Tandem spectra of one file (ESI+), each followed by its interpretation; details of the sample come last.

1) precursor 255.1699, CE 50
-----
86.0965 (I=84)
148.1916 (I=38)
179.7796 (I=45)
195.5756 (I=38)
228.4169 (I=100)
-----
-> Tentative composition C13H23N2O3+. A better scan would help confirm this. Much of the strong signal is not assigned to this ion. Observed at 368 s.

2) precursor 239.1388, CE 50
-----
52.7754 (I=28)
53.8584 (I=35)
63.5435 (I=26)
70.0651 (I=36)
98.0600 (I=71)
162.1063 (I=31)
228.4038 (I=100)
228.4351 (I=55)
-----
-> The ion is C12H19N2O3+. Much of the strong signal is not assigned to this ion. Observed at 368 s.

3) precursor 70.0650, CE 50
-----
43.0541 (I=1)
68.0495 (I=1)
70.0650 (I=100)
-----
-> The ion is C4H8N+. Observed at 370 s.
Peak assignments: 70.0650 C4H8N+ (precursor) | 43.0541 C3H7+ loss of HCN

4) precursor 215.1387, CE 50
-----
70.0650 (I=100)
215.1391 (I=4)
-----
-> Likely H-Pro-Val-OH, CC(C)C(NC(=O)C1CCCN1)C(=O)O or a close isomer (C10H18N2O3, [M+H]+). Likely class: Carboxylic acids and derivatives. A better scan would help confirm this. Observed at 368 s.
Ranked candidates for C10H18N2O3 [M+H]+: H-Pro-Val-OH, CC(C)C(NC(=O)C1CCCN1)C(=O)O, p=0.73 | other, p=0.27
Peak assignments: 215.1391 C10H19N2O3+ (precursor) | 70.0650 C4H8N+

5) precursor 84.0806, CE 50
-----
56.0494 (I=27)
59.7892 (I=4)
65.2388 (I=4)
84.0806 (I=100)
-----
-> The ion is C5H10N+. A better scan would help confirm this. Observed at 367 s.
Peak assignments: 84.0806 C5H10N+ (precursor) | 56.0494 C3H6N+ loss of C2H4

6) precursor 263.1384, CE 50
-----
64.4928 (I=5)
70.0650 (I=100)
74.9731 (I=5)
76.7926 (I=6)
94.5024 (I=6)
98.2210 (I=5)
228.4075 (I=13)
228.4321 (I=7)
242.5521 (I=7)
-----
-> Ion C14H19N2O3+, likely [M+H]+ of C14H18N2O3; structure open. A better scan would help confirm this. Observed at 368 s.
Ranked candidates for C14H18N2O3 [M+H]+: Prolylyphenylalanine, O=C(O)C(Cc1ccccc1)NC(=O)C1CCCN1, p=0.24 | other, p=0.76
Peak assignments: 70.0650 C4H8N+

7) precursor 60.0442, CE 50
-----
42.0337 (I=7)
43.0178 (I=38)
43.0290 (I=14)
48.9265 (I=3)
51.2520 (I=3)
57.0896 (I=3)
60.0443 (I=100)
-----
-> The ion is C2H6NO+. Likely class: Carboximidic acids and derivatives. May be an in-source fragment. Observed at 369 s.
Peak assignments: 60.0443 C2H6NO+ (precursor) | 43.0178 C2H3O+ loss of NH3 | 42.0337 C2H4N+ loss of H2O

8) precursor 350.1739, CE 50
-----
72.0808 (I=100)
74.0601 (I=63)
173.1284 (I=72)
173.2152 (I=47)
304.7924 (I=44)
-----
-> Tentative composition C14H28N3O5S+. Observed at 369 s.
Ranked candidates for C14H27N3O5S [M+H]+: Thr-Val-Met, CSCCC(NC(=O)C(NC(=O)C(N)C(C)O)C(C)C)C(=O)O, p=0.15 | CNC(CO)C(=O)NC(C(=O)NC(CCSC)C(=O)O)C(C)C (in silico), p=0.07 | Val-Thr-Met, CSCCC(NC(=O)C(NC(=O)C(N)C(C)C)C(C)O)C(=O)O, p=0.05 | other, p=0.73
Peak assignments: 173.1284 C8H17N2O2+ | 74.0601 C3H8NO+ | 72.0808 C4H10N+

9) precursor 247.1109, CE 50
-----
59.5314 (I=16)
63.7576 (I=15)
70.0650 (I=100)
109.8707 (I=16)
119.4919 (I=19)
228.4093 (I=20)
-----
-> Tentatively Methionylproline, CSCCC(N)C(=O)N1CCCC1C(=O)O or a related isomer (C10H18N2O3S, [M+H]+). Likely class: Carboxylic acids and derivatives. A better scan would help confirm this. Observed at 366 s.
Ranked candidates for C10H18N2O3S [M+H]+: Methionylproline, CSCCC(N)C(=O)N1CCCC1C(=O)O, p=0.68 | Prolyl-Methionine, CSCCC(NC(=O)C1CCCN1)C(=O)O, p=0.04 | other, p=0.28
Peak assignments: 70.0650 C4H8N+

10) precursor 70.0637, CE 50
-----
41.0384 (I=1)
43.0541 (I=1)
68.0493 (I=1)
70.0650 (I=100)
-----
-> Tentative composition C4H8N+. Observed at 370 s.
Peak assignments: 70.0650 C4H8N+ (precursor) | 43.0541 C3H7+ loss of HCN | 41.0384 C3H5+ loss of CH3N

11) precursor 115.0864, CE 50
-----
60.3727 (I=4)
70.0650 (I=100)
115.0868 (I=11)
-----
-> The ion is C5H11N2O+. Likely class: Carboxylic acids and derivatives. A better scan would help confirm this. Observed at 368 s.
Ranked candidates: 3-aminopiperidin-2-one, NC1CCCNC1=O as [M+H]+, p=0.31 | Ornithine, NCCCC(N)C(=O)O as [M+H-H2O]+, p=0.25 | prolinamide, NC(=O)C1CCCN1 as [M+H]+, p=0.06 | other, p=0.38
Peak assignments: 115.0868 C5H11N2O+ (precursor) | 70.0650 C4H8N+ loss of CH3NO

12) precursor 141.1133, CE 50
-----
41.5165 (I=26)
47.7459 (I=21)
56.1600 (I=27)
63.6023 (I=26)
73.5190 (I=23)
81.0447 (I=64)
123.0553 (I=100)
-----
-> The ion is C6H13N4+. A better scan would help confirm this. Much of the strong signal is not assigned to this ion. The spectrum may be mixed. Observed at 368 s.

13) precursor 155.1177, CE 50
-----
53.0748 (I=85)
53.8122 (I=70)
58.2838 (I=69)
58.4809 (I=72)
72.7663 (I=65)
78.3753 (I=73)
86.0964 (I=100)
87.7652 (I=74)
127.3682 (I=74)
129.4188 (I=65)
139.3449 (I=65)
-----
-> The ion is C8H15N2O+. A better scan would help confirm this. Much of the strong signal is not assigned to this ion. Observed at 368 s.

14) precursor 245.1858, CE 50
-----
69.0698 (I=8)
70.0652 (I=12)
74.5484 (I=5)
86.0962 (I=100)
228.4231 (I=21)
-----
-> Tentatively H-Leu-Ile-OH, CCC(C)C(NC(=O)C(N)CC(C)C)C(=O)O or a related isomer (C12H24N2O3, [M+H]+). Likely class: Carboxylic acids and derivatives. Observed at 366 s.
Peak assignments: 86.0962 C5H12N+ | 70.0652 C4H8N+ | 69.0698 C5H9+

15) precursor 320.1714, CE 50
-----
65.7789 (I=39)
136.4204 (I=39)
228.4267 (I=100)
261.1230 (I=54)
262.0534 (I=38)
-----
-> The ion is C15H22N5O3+. A better scan would help confirm this. Much of the strong signal is not assigned to this ion. Observed at 368 s.

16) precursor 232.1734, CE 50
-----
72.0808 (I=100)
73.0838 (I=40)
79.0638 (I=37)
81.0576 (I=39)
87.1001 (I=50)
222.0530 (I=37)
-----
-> The ion is C11H23N2O3+. What was isolated is the M+1 isotope of that ion. Observed at 369 s.

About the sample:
Organism or sample type: Escherichia coli
Acquired on: Thermo Orbitrap Exploris 240
Strain: clinical isolate
Time: 4 h
Dose: 4x MIC
Material: culture supernatant
Project: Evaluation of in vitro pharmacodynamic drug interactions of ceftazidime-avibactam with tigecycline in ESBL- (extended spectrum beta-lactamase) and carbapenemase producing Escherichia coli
